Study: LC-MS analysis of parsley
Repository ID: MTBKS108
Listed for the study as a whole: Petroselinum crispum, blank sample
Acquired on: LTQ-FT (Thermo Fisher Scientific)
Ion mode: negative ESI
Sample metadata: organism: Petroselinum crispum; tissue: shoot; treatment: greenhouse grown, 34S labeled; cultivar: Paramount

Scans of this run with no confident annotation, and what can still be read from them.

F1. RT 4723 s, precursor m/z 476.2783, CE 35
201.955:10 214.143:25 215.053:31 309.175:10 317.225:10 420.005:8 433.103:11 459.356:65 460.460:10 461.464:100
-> Tentative composition C23H43NO7P-. A better scan would help confirm this. Much of the strong signal is not assigned to this ion.

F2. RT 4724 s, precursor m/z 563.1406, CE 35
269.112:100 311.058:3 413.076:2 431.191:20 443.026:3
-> Tentative composition C26H27O14-. A better scan would help confirm this. Much of the strong signal is not assigned to this ion.

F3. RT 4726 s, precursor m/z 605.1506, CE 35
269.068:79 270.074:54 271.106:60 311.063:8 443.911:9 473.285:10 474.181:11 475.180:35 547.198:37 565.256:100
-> Tentative composition C28H29O15-. A better scan would help confirm this. Much of the strong signal is not assigned to this ion.

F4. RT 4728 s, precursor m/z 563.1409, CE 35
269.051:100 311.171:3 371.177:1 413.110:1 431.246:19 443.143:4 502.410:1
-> Ion C26H27O14-, likely [M-H]- of C26H28O14; structure open.
Ranked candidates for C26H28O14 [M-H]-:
Apiin, O=c1cc(-c2ccc(O)cc2)oc2cc(OC3OC(CO)C(O)C(O)C3OC3OCC(O)(CO)C3O)cc(O)c12: 30%
O=c1cc(-c2ccc(O)cc2)oc2cc(OC3OC(CO)C(OC4OCC(O)(CO)C4O)C(O)C3O)cc(O)c12: 3%
none of these: 67%
Peak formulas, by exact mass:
269.051 C8H13O10-

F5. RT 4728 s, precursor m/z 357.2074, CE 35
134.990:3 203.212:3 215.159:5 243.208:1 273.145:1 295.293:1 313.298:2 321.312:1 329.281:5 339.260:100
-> The ion is C22H29O4-. A better scan would help confirm this. Much of the strong signal is not assigned to this ion.

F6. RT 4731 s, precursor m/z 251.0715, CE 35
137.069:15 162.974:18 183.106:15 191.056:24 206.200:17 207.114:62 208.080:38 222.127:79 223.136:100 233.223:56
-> The ion is C16H11O3-. A better scan would help confirm this.

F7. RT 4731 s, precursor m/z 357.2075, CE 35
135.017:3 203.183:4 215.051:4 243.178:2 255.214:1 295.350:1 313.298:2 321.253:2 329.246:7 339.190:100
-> The ion is C22H29O4-. A better scan would help confirm this. Much of the strong signal is not assigned to this ion.

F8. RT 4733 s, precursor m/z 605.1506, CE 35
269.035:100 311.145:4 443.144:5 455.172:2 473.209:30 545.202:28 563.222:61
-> The ion is C28H29O15-. A better scan would help confirm this. Much of the strong signal is not assigned to this ion.
